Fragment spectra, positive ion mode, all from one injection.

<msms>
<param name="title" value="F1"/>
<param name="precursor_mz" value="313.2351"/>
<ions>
  <ion mz="295.225" intensity="1283" ion="C18H31O3+ (loss of H2O)"/>
  <ion mz="277.216" intensity="2656" ion="C18H29O2+ (loss of 2 H2O)"/>
  <ion mz="249.218" intensity="1660"/>
  <ion mz="231.211" intensity="790" ion="C17H27+ (loss of CH6O4)"/>
  <ion mz="195.138" intensity="1733" ion="C12H19O2+"/>
  <ion mz="173.115" intensity="2634" ion="C9H17O3+"/>
  <ion mz="155.105" intensity="705" ion="C9H15O2+"/>
  <ion mz="149.059" intensity="9999" ion="C9H9O2+"/>
  <ion mz="105.035" intensity="1919" ion="C7H5O+"/>
  <ion mz="95.085" intensity="620" ion="C7H11+"/>
</ions>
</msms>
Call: Tentative composition C18H33O4+. RT 5.4 min.

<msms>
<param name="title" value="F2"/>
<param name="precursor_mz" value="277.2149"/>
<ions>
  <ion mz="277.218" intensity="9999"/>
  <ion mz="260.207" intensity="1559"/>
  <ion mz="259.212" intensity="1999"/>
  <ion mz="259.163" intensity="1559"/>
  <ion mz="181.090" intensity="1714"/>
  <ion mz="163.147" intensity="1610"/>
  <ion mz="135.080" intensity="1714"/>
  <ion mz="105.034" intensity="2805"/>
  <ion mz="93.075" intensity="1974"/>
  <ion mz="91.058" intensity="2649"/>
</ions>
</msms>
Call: Tentative composition C18H29O2+. RT 5.2 min.

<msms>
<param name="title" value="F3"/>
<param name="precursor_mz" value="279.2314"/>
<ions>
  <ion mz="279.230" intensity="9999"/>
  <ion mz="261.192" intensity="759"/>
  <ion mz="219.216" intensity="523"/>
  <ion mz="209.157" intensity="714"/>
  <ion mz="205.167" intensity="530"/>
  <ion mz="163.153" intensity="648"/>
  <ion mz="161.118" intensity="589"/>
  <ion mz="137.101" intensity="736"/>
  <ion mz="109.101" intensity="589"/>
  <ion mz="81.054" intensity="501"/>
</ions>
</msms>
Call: Tentative composition C18H31O2+. This scan alone may not settle the call. RT 5.6 min.

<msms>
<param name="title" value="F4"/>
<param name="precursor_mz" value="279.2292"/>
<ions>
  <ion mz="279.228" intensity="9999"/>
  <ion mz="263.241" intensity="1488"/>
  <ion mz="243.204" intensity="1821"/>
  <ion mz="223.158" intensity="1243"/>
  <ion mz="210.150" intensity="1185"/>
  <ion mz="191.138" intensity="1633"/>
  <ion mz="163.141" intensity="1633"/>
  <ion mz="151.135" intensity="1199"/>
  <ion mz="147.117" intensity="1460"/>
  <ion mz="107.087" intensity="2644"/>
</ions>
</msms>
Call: Tentative composition C18H31O2+. This scan alone may not settle the call. RT 5.6 min.

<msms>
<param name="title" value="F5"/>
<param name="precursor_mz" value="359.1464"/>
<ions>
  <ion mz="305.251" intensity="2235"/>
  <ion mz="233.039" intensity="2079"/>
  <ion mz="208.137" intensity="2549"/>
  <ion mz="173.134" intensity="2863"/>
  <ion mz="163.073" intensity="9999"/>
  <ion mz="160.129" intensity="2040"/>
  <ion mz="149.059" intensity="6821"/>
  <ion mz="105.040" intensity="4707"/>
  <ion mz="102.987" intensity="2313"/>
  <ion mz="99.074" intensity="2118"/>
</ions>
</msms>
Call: Tentative composition C20H23O6+. This scan alone may not settle the call. Much of the strong signal is not assigned to this ion. RT 5.5 min.

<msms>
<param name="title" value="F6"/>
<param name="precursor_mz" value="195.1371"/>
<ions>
  <ion mz="195.140" intensity="9999" ion="C12H19O2+ (precursor)"/>
  <ion mz="177.125" intensity="3064"/>
  <ion mz="149.103" intensity="1666"/>
  <ion mz="136.078" intensity="1317"/>
  <ion mz="131.083" intensity="1505"/>
  <ion mz="123.106" intensity="1936"/>
  <ion mz="107.084" intensity="3037" ion="C8H11+ (loss of C4H8O2)"/>
  <ion mz="95.086" intensity="3574" ion="C7H11+"/>
  <ion mz="93.069" intensity="2929" ion="C7H9+"/>
  <ion mz="91.053" intensity="1532" ion="C7H7+"/>
</ions>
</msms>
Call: Tentative composition C12H19O2+. RT 5.3 min.
Candidates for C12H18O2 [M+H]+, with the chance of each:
- 6,10-dimethyl-3-methylidene-1-oxaspiro[4.5]decan-2-one, C=C1CC2(OC1=O)C(C)CCCC2C 0.17
- Myrtenyl acetate, CC(=O)OCC1=CCC2CC1C2(C)C 0.11
- 13-oxadispiro[4.0.66.15]tridecan-1-one, O=C1CCCC12OC21CCCCCC1 0.08
- none of these 0.64

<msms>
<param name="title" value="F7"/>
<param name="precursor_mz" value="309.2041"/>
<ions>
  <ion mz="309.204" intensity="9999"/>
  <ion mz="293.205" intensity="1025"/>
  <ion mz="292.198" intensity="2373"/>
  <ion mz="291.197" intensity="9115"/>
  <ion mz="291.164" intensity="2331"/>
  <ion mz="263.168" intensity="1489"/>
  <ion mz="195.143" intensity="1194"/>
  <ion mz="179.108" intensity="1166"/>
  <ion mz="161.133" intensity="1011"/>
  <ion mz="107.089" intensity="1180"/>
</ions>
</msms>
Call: Tentative composition C18H29O4+. RT 5.1 min.

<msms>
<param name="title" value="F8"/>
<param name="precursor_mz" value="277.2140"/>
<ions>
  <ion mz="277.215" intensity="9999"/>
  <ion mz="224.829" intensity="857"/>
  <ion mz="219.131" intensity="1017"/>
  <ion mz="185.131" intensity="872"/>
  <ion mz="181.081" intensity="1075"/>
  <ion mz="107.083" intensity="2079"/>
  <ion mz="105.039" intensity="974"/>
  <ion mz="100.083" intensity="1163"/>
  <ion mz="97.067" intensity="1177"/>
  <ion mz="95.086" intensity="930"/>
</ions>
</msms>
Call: Tentative composition C18H29O2+. This scan alone may not settle the call. RT 5.3 min.

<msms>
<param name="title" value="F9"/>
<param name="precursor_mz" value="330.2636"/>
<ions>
  <ion mz="296.225" intensity="1814" ion="C17H30NO3+ (loss of CH6O)"/>
  <ion mz="295.225" intensity="7738" ion="C18H31O3+ (loss of H2O + NH3)"/>
  <ion mz="278.219" intensity="1245"/>
  <ion mz="277.219" intensity="4953" ion="C18H29O2+ (loss of 2 H2O + NH3)"/>
  <ion mz="195.137" intensity="2077"/>
  <ion mz="189.110" intensity="1484"/>
  <ion mz="189.088" intensity="1129"/>
  <ion mz="149.061" intensity="9999" ion="C9H9O2+"/>
  <ion mz="147.107" intensity="874"/>
  <ion mz="139.114" intensity="1055"/>
</ions>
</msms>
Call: Tentative composition C18H36NO4+. RT 5.3 min.

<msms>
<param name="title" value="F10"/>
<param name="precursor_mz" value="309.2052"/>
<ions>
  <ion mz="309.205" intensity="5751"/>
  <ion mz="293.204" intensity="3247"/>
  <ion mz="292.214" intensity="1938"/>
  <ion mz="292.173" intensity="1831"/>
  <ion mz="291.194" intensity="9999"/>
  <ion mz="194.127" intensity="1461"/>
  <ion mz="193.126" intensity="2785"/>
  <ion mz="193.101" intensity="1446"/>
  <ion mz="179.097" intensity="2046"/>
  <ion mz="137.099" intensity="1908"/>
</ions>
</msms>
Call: Tentative composition C18H29O4+. This scan alone may not settle the call. RT 5.3 min.

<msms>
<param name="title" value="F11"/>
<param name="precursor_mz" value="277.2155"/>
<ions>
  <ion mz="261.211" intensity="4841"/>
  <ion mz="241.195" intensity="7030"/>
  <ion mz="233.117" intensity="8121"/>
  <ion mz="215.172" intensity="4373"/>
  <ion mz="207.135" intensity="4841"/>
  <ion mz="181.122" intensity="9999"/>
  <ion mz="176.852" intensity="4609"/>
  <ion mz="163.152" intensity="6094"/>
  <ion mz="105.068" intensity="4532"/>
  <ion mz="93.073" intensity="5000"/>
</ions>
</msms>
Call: Neutral losses: 2 H2O to 241.195. No formula scored well. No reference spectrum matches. RT 5.3 min.

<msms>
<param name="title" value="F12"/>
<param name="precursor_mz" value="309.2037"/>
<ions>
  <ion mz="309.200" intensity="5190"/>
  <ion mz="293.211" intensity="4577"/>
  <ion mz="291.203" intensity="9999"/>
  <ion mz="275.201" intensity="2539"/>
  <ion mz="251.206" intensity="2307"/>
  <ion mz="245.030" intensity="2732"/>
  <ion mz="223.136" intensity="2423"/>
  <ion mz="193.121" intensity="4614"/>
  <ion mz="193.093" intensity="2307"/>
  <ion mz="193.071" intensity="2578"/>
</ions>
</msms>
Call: No formula scored well. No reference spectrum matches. RT 5.3 min.

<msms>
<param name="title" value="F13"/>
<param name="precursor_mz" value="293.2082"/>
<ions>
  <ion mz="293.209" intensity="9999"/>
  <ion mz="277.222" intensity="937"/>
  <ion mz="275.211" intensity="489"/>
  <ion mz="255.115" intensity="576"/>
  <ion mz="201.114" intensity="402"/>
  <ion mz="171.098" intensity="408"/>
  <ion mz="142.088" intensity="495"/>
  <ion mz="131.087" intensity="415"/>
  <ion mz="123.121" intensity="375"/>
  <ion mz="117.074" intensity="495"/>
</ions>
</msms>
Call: Tentative composition C18H29O3+. This scan alone may not settle the call. RT 5.5 min.

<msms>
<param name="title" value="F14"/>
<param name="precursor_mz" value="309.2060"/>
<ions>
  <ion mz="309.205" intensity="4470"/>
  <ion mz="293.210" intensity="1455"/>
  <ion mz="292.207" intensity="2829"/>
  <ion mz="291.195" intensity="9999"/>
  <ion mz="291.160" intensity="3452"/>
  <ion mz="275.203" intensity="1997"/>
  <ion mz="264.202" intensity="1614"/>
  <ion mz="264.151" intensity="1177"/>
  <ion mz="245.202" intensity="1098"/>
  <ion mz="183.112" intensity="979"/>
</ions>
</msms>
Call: Tentative composition C18H29O4+. This scan alone may not settle the call. RT 5.2 min.

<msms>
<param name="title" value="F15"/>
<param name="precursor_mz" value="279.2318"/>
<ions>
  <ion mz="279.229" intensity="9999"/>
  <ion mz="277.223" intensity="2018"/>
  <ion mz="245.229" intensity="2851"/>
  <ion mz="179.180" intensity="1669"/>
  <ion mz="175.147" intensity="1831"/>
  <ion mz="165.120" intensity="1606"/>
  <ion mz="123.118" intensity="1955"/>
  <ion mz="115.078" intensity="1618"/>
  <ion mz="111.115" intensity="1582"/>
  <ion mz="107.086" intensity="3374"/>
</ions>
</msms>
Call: Tentative composition C18H31O2+. RT 5.6 min.

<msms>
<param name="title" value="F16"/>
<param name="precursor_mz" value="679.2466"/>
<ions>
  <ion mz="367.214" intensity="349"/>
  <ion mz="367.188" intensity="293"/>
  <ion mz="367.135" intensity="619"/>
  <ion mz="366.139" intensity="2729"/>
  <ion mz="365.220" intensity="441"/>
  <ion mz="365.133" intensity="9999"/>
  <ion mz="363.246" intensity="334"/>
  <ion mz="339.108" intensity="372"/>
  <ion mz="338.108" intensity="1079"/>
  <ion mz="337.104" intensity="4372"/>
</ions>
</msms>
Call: Tentative composition C38H40NaO10+. Another ion of the same compound would help confirm this. RT 5.7 min.

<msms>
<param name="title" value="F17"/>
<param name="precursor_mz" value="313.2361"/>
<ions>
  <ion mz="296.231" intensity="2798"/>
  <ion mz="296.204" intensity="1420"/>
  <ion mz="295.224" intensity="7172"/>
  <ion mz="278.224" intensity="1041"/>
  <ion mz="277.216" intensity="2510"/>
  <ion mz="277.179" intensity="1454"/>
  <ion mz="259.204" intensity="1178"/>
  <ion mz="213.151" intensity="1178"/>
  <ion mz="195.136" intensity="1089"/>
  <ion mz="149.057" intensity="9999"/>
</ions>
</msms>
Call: Tentative composition C18H33O4+. Much of the strong signal is not assigned to this ion. RT 5.3 min.

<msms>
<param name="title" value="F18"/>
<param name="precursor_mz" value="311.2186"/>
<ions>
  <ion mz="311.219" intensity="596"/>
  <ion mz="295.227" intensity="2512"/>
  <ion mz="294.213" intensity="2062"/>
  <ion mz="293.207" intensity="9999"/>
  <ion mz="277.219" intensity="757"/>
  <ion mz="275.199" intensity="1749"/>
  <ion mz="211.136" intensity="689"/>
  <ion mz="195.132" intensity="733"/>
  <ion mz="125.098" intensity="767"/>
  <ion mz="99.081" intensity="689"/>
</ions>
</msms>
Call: The ion is C18H31O4+. This scan alone may not settle the call. RT 5.5 min.

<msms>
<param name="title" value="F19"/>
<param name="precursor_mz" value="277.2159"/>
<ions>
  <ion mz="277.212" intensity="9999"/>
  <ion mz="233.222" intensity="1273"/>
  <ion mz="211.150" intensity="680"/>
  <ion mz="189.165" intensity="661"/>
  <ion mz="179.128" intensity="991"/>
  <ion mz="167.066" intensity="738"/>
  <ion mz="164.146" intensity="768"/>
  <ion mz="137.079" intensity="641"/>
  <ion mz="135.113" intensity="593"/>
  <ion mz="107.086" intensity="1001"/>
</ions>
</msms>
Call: No formula scored well. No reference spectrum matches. RT 5.3 min.

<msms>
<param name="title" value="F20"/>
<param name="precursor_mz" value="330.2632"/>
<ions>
  <ion mz="295.223" intensity="9999" ion="C18H31O3+ (loss of H2O + NH3)"/>
  <ion mz="278.218" intensity="2104"/>
  <ion mz="277.214" intensity="5693" ion="C18H29O2+ (loss of 2 H2O + NH3)"/>
  <ion mz="259.201" intensity="1345"/>
  <ion mz="195.134" intensity="1909"/>
  <ion mz="189.108" intensity="2656"/>
  <ion mz="173.111" intensity="1898"/>
  <ion mz="165.125" intensity="1463" ion="C11H17O+"/>
  <ion mz="149.058" intensity="7548" ion="C9H9O2+"/>
  <ion mz="133.103" intensity="1485"/>
</ions>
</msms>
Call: Tentative composition C18H36NO4+. RT 5.2 min.

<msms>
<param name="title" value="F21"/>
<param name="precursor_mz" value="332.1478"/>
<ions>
  <ion mz="296.222" intensity="1175"/>
  <ion mz="295.224" intensity="2131"/>
  <ion mz="277.220" intensity="2079"/>
  <ion mz="277.202" intensity="1517"/>
  <ion mz="195.137" intensity="1395" ion="C12H19O2+"/>
  <ion mz="189.091" intensity="1035" ion="C12H13O2+"/>
  <ion mz="155.110" intensity="1079"/>
  <ion mz="150.063" intensity="1509"/>
  <ion mz="149.059" intensity="9999" ion="C9H9O2+"/>
  <ion mz="139.113" intensity="842" ion="C9H15O+"/>
</ions>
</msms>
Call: Tentative composition C18H22NO5+. RT 5.3 min.

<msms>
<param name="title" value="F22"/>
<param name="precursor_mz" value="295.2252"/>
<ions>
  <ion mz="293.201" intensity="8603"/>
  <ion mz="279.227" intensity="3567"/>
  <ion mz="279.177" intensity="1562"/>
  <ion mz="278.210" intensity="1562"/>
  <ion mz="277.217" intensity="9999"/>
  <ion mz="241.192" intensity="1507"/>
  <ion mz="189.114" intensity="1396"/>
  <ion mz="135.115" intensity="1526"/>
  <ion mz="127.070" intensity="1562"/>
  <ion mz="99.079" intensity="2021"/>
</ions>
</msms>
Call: Neutral losses: H2O to 277.217, 3 H2O to 241.192. No formula scored well. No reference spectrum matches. RT 5.5 min.

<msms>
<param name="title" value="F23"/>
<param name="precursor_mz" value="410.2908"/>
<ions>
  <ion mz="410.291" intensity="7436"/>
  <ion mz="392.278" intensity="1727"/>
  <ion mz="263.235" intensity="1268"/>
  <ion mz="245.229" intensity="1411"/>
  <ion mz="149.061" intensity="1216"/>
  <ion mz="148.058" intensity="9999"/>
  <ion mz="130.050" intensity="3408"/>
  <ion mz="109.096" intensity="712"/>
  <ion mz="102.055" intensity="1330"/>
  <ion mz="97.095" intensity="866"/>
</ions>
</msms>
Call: The ion is C23H40NO5+. This scan alone may not settle the call. RT 5.4 min.

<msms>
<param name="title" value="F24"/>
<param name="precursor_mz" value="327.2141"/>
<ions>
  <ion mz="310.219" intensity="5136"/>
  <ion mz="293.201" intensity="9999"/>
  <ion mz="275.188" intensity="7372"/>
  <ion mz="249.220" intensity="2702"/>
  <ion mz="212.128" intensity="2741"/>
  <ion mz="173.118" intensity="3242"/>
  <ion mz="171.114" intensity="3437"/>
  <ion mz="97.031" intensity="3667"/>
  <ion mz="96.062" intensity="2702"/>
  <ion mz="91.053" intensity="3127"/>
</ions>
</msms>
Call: The ion is C18H31O5+. This scan alone may not settle the call. Much of the strong signal is not assigned to this ion. RT 5.1 min.

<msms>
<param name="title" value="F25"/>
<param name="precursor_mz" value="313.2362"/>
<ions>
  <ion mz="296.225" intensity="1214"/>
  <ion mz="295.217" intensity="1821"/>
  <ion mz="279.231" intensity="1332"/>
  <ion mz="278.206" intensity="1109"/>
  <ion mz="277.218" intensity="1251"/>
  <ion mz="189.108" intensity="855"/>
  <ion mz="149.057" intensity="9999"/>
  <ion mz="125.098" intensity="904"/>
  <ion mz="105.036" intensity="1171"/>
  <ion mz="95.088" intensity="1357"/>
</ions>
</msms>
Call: The ion is C18H33O4+. This scan alone may not settle the call. Much of the strong signal is not assigned to this ion. RT 5.1 min.

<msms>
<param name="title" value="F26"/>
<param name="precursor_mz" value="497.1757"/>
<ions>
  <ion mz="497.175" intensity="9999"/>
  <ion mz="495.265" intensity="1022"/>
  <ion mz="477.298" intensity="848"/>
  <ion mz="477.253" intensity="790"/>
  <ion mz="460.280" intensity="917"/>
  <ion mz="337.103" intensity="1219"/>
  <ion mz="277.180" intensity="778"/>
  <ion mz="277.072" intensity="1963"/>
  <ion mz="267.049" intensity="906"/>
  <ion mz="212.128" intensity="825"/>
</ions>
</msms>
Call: The ion is C25H30NaO9+. This scan alone may not settle the call. RT 5.1 min.

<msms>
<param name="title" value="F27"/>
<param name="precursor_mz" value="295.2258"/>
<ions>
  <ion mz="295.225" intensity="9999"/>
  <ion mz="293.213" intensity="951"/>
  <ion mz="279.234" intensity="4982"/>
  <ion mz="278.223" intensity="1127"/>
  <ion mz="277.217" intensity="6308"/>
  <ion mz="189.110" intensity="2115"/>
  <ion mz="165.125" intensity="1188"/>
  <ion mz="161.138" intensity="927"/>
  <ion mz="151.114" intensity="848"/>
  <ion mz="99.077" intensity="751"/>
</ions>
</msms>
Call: The ion is C18H31O3+. RT 5.2 min.

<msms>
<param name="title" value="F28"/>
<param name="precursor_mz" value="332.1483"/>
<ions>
  <ion mz="315.217" intensity="1570"/>
  <ion mz="315.116" intensity="594"/>
  <ion mz="296.224" intensity="1091"/>
  <ion mz="295.222" intensity="1609"/>
  <ion mz="277.212" intensity="2290"/>
  <ion mz="259.206" intensity="616"/>
  <ion mz="186.128" intensity="643" ion="C13H16N+"/>
  <ion mz="173.114" intensity="545"/>
  <ion mz="150.062" intensity="1041"/>
  <ion mz="149.060" intensity="9999" ion="C9H9O2+"/>
</ions>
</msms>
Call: Tentative composition C18H22NO5+. RT 5.1 min.

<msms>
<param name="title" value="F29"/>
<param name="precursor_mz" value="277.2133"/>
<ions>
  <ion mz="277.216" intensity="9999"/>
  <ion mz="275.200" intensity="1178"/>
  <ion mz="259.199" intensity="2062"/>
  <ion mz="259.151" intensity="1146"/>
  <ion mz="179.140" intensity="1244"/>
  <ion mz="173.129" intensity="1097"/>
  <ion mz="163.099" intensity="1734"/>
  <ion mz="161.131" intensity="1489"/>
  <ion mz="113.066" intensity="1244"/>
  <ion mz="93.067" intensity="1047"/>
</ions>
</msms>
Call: Tentative composition C18H29O2+. This scan alone may not settle the call. RT 5.1 min.

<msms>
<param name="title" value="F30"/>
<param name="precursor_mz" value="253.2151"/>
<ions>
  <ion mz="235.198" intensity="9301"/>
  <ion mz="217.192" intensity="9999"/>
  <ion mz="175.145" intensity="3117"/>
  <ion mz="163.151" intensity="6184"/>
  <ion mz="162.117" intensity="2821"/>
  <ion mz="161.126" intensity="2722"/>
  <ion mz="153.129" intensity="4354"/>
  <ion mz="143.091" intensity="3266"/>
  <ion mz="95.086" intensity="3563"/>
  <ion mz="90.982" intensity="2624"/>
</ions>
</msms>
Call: By mass alone: 153.129 C10H17O+, 95.086 C7H11+. No formula scored well. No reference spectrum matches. RT 5.6 min.

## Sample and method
Source given for the study: environmental samples
Instrument: maXis
Study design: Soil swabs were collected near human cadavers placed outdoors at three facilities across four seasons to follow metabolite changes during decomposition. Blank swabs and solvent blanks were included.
Run details: treatment: cadaver decomposition; method: reverse phase C18, positive ESI, maXis II; setting: semi-arid steppe facility; material: soil swab near human cadaver
Data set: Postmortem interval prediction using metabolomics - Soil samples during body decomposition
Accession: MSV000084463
